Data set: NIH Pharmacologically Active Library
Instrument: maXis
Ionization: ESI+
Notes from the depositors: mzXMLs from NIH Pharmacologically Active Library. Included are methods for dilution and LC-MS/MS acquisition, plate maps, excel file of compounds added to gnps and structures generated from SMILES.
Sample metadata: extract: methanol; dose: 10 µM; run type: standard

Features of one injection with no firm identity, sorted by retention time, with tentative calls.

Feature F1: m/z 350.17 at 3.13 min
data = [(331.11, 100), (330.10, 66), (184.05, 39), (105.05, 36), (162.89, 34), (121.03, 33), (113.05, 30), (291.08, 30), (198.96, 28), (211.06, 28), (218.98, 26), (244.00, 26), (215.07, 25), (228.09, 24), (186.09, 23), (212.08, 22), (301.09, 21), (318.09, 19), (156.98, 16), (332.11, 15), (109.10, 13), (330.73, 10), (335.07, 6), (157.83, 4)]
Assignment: The ion is C19H22FN3NaO+. Another ion of the same compound would help confirm this.

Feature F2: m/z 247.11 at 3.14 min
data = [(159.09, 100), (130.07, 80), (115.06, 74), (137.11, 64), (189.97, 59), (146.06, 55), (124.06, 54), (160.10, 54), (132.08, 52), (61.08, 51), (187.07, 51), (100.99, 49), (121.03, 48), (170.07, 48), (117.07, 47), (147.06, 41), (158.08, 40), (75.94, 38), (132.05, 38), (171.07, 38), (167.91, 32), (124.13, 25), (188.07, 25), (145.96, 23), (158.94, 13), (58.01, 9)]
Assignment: Ion formula probably C13H15N2O3+.

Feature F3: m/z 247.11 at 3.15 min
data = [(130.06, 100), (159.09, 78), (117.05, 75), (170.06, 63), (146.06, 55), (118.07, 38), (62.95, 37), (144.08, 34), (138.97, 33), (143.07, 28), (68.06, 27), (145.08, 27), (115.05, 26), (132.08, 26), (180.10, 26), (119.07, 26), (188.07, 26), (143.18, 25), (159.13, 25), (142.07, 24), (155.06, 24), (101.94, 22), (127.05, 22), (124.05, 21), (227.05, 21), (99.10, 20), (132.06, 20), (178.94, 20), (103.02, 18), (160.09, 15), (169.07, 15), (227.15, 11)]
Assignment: Tentatively N-Acetyltryptophan, CC(=O)NC(Cc1c[nH]c2ccccc12)C(=O)O (C13H14N2O3, [M+H]+).

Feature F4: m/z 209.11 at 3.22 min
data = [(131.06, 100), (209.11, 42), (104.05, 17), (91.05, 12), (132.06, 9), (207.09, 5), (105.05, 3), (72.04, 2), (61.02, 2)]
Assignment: Tentatively Bendazol, c1ccc(Cc2nc3ccccc3[nH]2)cc1 (C14H12N2, [M+H]+).
Ranked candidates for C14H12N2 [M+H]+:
  Bendazol, c1ccc(Cc2nc3ccccc3[nH]2)cc1: 70%
  something else: 30%

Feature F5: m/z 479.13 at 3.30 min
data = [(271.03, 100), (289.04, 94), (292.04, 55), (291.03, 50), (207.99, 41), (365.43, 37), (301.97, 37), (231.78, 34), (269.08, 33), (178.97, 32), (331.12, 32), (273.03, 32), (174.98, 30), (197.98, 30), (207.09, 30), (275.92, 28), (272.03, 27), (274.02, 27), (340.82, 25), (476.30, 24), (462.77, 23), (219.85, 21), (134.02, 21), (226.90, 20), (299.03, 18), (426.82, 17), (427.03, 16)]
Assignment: Ion formula probably C28H24NaO4S+. Another ion of the same compound would help confirm this.

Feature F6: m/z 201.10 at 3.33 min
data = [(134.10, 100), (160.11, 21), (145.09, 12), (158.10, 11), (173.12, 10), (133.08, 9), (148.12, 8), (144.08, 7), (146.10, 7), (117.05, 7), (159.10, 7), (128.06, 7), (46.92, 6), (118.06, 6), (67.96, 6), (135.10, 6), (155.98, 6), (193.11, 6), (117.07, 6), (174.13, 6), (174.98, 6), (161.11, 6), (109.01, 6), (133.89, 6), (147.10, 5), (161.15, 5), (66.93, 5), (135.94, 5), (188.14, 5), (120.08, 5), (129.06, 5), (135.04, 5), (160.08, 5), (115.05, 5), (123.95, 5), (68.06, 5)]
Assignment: Ion formula probably C12H13N2O+.
Ranked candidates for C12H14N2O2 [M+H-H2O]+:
  Mephenytoin, CCC1(c2ccccc2)N=C(O)N(C)C1=O: 26%
  something else: 74%

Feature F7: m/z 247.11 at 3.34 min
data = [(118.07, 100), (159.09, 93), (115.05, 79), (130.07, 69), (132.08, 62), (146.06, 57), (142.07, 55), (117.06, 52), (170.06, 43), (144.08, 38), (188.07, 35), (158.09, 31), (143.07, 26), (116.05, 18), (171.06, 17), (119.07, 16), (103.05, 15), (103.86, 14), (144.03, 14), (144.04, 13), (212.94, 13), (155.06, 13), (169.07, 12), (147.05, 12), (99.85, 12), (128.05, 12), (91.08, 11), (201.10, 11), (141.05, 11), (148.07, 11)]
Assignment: [M+H]+ of C13H14N2O3; a weak lead is N-Acetyltryptophan, CC(=O)NC(Cc1c[nH]c2ccccc12)C(=O)O or something close to it.
Ranked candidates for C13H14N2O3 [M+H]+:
  N-Acetyltryptophan, CC(=O)NC(Cc1c[nH]c2ccccc12)C(=O)O: 32%
  something else: 68%

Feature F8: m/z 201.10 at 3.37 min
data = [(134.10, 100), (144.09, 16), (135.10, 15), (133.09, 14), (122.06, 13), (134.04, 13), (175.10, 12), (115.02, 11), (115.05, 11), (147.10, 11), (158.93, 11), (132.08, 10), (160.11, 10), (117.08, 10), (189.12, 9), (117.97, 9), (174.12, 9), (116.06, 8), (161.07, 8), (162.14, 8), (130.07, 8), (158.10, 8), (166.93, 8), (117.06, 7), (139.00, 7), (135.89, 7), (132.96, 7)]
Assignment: Ion formula probably C12H13N2O+. A better scan would help confirm this.

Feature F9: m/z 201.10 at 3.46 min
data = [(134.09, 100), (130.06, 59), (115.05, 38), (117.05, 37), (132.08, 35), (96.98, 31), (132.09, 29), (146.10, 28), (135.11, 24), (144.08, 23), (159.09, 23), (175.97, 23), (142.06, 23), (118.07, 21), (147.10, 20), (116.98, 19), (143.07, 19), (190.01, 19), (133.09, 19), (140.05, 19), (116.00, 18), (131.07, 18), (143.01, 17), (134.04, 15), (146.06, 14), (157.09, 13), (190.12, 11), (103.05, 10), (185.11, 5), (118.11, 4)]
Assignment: Ion formula probably C12H13N2O+.

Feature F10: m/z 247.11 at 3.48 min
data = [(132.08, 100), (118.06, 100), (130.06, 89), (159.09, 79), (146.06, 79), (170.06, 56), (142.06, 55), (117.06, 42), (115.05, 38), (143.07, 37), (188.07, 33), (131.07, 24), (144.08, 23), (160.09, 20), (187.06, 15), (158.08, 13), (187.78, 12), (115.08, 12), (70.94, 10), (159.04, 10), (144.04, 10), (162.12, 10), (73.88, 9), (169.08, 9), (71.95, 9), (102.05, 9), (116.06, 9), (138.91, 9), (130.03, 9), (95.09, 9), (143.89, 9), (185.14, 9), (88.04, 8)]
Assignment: [M+H]+ of C13H14N2O3; a weak lead is N-Acetyltryptophan, CC(=O)NC(Cc1c[nH]c2ccccc12)C(=O)O or something close to it.

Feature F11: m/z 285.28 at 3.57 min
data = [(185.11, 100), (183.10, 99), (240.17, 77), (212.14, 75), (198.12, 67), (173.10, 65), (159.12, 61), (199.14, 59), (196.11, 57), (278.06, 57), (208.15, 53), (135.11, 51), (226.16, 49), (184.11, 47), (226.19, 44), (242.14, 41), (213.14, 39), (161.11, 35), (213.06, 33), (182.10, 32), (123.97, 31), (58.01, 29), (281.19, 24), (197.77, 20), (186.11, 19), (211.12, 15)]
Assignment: Ion formula probably C18H37O2+. A better scan would help confirm this.

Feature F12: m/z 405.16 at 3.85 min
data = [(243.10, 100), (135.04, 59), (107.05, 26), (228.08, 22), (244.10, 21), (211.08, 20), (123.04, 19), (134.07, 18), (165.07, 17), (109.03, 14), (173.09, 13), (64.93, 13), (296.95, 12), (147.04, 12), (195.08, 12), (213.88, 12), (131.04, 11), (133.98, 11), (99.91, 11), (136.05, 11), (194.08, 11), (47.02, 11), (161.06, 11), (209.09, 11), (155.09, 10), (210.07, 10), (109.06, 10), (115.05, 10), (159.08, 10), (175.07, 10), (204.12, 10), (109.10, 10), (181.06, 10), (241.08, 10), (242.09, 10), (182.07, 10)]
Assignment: [M+H]+ of C21H24O8; a weak lead is Desoxyrhaponticin, COc1ccc(C=Cc2cc(O)cc(OC3OC(CO)C(O)C(O)C3O)c2)cc1 or something close to it.
Ranked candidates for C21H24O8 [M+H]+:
  Desoxyrhaponticin, COc1ccc(C=Cc2cc(O)cc(OC3OC(CO)C(O)C(O)C3O)c2)cc1: 22%
  Pinostilbenoside, COc1cc(O)cc(C=Cc2ccc(OC3OC(CO)C(O)C(O)C3O)cc2)c1: 7%
  COc1ccc(C=Cc2cc(O)cc(OC3C(O)C(O)OC(CO)C3O)c2)cc1: 4%
  COc1cccc(C=Cc2cc(O)cc(OC3OC(CO)C(O)C(O)C3O)c2)c1: 3%
  something else: 64%

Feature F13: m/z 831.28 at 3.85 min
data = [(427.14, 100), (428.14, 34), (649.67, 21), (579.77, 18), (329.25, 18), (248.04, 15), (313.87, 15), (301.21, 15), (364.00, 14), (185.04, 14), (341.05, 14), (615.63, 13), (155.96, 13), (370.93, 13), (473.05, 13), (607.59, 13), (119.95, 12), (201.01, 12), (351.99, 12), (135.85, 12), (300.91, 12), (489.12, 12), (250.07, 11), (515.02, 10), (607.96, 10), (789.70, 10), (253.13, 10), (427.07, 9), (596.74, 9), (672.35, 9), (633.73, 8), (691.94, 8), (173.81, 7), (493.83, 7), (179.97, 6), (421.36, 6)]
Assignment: [2M+Na]+ of C21H24O8; a weak lead is Desoxyrhaponticin, COc1ccc(C=Cc2cc(O)cc(OC3OC(CO)C(O)C(O)C3O)c2)cc1 or something close to it. Another ion of the same compound would help confirm this.

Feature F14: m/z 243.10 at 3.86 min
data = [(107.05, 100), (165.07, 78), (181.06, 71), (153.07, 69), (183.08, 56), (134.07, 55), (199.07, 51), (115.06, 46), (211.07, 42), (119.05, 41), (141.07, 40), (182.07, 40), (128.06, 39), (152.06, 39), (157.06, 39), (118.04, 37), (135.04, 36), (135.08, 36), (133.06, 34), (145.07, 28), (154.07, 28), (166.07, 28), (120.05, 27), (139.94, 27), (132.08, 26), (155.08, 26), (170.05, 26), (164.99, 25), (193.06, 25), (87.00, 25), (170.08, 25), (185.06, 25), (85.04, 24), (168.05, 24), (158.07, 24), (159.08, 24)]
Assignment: [M+H]+ of C15H14O3; a weak lead is Desoxyrhapontigenin, COc1ccc(C=Cc2cc(O)cc(O)c2)cc1 or something close to it.

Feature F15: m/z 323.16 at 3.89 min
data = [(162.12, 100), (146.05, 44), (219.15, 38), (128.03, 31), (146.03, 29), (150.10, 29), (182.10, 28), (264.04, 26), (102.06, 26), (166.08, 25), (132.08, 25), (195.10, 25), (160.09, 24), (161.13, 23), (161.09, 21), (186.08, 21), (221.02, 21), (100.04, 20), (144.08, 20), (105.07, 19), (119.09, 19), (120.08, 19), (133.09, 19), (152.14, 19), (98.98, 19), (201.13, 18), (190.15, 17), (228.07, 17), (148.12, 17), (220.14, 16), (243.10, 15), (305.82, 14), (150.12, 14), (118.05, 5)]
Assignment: Tentatively Etifenin, CCc1cccc(CC)c1NC(=O)CN(CC(=O)O)CC(=O)O (C16H22N2O5, [M+H]+).
Ranked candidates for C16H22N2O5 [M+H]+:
  Etifenin, CCc1cccc(CC)c1NC(=O)CN(CC(=O)O)CC(=O)O: 58%
  butilfenin, CCCCc1ccc(NC(=O)CN(CC(=O)O)CC(=O)O)cc1: 10%
  something else: 32%

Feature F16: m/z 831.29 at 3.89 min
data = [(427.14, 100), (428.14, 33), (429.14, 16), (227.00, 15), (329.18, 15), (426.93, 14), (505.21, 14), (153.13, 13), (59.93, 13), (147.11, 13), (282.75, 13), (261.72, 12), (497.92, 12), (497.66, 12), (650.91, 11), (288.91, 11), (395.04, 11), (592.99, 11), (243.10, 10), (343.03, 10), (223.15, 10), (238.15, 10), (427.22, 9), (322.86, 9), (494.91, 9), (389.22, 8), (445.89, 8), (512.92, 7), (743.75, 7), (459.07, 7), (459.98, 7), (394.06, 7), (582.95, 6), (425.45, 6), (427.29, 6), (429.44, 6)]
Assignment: [2M+Na]+ of C21H24O8; a weak lead is Desoxyrhaponticin, COc1ccc(C=Cc2cc(O)cc(OC3OC(CO)C(O)C(O)C3O)c2)cc1 or something close to it. Another ion of the same compound would help confirm this.
